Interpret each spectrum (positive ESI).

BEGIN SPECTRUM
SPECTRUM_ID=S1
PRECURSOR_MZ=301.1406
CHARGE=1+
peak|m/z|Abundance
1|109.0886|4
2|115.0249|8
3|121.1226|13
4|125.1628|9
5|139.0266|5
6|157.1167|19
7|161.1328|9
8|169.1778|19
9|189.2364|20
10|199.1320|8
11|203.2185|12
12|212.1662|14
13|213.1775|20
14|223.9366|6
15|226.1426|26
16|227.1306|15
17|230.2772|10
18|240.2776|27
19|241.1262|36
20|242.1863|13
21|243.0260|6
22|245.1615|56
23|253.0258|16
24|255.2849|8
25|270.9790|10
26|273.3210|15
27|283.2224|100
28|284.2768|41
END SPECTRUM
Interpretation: The ion is C16H22NaO4+. Another ion of the same compound would help confirm this. Elutes at 29.1 min.

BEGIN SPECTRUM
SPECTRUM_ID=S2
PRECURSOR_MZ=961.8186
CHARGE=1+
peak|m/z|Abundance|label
1|95.0854|2|C7H11+
2|109.1012|1|C8H13+
3|121.1014|1|C9H13+
4|135.1171|1|C10H15+
5|265.2533|1|C18H33O+
6|357.2775|1|C22H38NaO2+
7|573.4854|1|C35H66NaO4+
8|577.5186|1|
9|599.5021|1|
10|605.5516|9|C39H73O4+
11|606.5547|3|
12|627.5331|9|
13|628.5378|3|
14|629.5511|1|
15|651.5330|2|
16|653.5485|1|
17|655.5668|7|
18|656.5703|2|
19|657.5825|6|
20|658.5872|2|
21|677.5486|11|C43H74NaO4+
22|678.5525|3|
23|679.5651|8|
24|680.5681|3|
25|683.5986|2|C45H79O4+
26|705.5805|3|C45H78NaO4+
27|706.5833|1|
28|961.8200|100|C61H110NaO6+ precursor
END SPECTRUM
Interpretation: Tentative composition C61H110NaO6+. Elutes at 29.1 min.

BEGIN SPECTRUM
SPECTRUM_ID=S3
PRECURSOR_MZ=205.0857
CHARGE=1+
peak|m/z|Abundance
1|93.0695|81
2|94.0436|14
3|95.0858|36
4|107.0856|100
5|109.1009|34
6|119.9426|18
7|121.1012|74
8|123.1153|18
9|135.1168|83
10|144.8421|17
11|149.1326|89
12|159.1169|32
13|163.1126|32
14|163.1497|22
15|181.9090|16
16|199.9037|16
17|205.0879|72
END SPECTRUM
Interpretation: The ion is C12H13O3+. Elutes at 29.4 min.

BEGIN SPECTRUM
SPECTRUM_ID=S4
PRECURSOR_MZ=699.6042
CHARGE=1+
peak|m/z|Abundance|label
1|147.1170|5|C11H15+
2|161.1327|5|C12H17+
3|331.2612|99|C20H36NaO2+
4|369.3521|16|C27H45+
5|699.6053|100|C47H80NaO2+ precursor
END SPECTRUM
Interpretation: Probably CE 20:2, C47H80O2, as [M+Na]+. Estimated probability 0.71. Elutes at 29.4 min.

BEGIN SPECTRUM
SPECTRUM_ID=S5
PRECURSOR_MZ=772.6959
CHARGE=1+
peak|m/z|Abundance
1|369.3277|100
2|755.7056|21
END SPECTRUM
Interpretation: Tentative composition C53H90NO2+. This scan alone may not settle the call. Much of the strong signal is not assigned to this ion. Elutes at 29.8 min.

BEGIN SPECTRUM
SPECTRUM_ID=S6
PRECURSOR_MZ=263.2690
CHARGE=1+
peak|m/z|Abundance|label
1|104.9923|16|
2|132.1385|100|C7H18NO+ loss of C7H17NO
END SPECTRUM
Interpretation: Tentative composition C14H35N2O2+. Estimated probability 0.74. Elutes at 30.0 min.

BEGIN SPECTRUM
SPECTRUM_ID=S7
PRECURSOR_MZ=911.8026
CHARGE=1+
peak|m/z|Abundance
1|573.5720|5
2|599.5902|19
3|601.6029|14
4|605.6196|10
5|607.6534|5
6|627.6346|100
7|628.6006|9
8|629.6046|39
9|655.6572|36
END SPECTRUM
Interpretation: The ion is C57H108NaO6+. This scan alone may not settle the call. Elutes at 29.5 min.

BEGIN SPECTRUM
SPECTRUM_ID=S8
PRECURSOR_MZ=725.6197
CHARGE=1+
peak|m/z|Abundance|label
1|147.1172|6|C11H15+
2|161.1327|5|C12H17+
3|357.2771|100|C22H38NaO2+
4|369.3521|12|C27H45+
5|725.6215|91|C49H82NaO2+ precursor
END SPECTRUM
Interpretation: Tentatively the lipid CE 22:3 (C49H82O2, [M+Na]+). Estimated probability 0.76. Elutes at 29.6 min.

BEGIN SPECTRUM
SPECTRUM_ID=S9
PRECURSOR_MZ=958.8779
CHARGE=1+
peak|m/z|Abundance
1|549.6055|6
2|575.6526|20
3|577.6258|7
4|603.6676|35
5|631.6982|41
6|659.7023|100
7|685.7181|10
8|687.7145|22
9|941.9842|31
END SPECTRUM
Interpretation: The ion is C61H116NO6+. This scan alone may not settle the call. Elutes at 29.4 min.

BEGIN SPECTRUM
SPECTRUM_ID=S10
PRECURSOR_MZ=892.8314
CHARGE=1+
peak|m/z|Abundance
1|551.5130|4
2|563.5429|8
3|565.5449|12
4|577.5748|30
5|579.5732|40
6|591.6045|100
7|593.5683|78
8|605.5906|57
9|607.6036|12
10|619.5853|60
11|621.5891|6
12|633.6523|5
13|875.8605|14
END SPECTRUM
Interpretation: Tentative composition C56H110NO6+. Elutes at 29.3 min.

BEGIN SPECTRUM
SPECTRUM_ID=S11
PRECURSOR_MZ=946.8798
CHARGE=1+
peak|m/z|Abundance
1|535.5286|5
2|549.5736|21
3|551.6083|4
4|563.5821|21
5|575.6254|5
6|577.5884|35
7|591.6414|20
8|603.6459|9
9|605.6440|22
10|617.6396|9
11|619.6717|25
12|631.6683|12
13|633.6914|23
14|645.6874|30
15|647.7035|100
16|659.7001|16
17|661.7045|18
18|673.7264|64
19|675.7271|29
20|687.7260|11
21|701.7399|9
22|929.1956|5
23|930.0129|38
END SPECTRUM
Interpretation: Tentative composition C60H116NO6+. Elutes at 29.9 min.

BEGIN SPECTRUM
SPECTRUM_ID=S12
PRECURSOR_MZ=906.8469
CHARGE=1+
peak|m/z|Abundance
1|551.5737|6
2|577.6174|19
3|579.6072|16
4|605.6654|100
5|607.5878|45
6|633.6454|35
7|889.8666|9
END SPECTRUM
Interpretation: Tentative composition C57H112NO6+. This scan alone may not settle the call. Elutes at 29.5 min.

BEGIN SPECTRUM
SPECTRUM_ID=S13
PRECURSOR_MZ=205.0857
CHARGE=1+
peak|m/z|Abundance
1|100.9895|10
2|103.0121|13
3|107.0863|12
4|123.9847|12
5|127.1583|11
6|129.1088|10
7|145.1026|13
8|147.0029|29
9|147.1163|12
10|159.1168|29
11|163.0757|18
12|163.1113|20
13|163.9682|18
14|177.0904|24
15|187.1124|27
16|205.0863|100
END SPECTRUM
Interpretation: Tentative composition C12H13O3+. This scan alone may not settle the call. Elutes at 30.0 min.

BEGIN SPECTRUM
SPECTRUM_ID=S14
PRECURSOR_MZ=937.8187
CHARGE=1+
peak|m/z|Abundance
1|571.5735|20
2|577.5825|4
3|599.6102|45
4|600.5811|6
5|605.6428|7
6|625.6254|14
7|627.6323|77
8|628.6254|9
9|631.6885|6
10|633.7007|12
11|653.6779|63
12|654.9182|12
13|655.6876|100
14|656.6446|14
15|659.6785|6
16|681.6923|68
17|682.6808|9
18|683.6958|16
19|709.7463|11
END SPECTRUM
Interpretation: The ion is C59H110NaO6+. This scan alone may not settle the call. Elutes at 29.4 min.

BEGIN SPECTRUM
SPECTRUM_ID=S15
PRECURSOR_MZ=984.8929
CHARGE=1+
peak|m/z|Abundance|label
1|575.5291|16|C37H69NO3+•
2|601.6084|10|
3|603.5726|37|C40H75O3+
4|629.6078|7|C39H81O5+
5|631.6170|10|
6|657.6364|13|
7|659.6270|10|
8|685.6733|100|
9|687.6525|13|
10|711.6803|5|
11|713.6981|22|
12|949.9272|8|
13|967.9283|58|
END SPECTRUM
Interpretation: Tentative composition C63H118NO6+. Estimated probability 0.79. Elutes at 29.5 min.

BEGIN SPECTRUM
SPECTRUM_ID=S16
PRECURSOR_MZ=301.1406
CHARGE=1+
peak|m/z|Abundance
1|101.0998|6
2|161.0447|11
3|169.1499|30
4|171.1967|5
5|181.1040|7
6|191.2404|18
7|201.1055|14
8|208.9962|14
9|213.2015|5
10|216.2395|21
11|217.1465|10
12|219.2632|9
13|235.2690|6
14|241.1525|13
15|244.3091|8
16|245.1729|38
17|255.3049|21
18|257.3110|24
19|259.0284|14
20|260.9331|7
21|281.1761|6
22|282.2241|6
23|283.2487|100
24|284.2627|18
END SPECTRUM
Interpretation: Tentative composition C16H22NaO4+. This scan alone may not settle the call. Elutes at 29.6 min.

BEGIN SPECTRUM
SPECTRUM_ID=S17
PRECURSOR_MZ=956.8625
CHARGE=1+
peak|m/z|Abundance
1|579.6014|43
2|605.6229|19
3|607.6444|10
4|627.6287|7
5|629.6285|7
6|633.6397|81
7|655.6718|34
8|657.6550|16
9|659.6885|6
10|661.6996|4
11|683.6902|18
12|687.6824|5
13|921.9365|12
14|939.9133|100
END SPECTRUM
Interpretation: Tentative composition C61H114NO6+. Elutes at 29.3 min.

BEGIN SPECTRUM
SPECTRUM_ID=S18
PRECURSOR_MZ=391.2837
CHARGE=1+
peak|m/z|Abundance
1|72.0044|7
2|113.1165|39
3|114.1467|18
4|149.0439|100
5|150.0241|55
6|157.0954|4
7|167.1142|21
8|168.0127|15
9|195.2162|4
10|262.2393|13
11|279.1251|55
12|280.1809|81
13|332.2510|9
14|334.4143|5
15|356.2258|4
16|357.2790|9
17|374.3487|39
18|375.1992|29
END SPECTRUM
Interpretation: The ion is C24H39O4+. This scan alone may not settle the call. Much of the strong signal is not assigned to this ion. Elutes at 30.0 min.

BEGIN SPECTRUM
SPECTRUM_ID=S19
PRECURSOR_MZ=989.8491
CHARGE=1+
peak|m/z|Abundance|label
1|95.0854|2|C7H11+
2|109.1013|1|C8H13+
3|121.1013|1|C9H13+
4|265.2530|2|C18H33O+
5|575.5044|2|C37H67O4+
6|597.4862|3|
7|601.5205|1|C39H69O4+
8|603.5356|5|C39H71O4+
9|604.5401|1|
10|623.5029|2|
11|625.5177|6|
12|626.5223|1|
13|631.5668|1|
14|653.5494|2|
15|657.5827|1|C43H77O4+
16|659.5975|1|
17|679.5659|2|
18|681.5806|2|
19|685.6138|10|
20|686.6176|3|
21|687.6308|2|C45H83O4+
22|707.5961|14|
23|708.6003|5|
24|709.6111|2|
25|713.6452|2|
26|735.6283|3|
27|736.6316|1|
28|989.8523|100|C63H114NaO6+ precursor
END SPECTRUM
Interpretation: Likely formula C63H114O6 ([M+Na]+, ion C63H114NaO6+). Class: Glycerolipids. Estimated probability 0.79. Elutes at 29.5 min.

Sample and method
Species: Homo sapiens
MS platform: LTQ Orbitrap Velos
Sample: method: lipidomics LC-MS/MS positive mode, LTQ Orbitrap Velos; time: 48 h; material: hepatocarcinoma cell line cells; treatment: Ebola virus infection; extract: chloroform/methanol lipid phase (MPLEx)
Study: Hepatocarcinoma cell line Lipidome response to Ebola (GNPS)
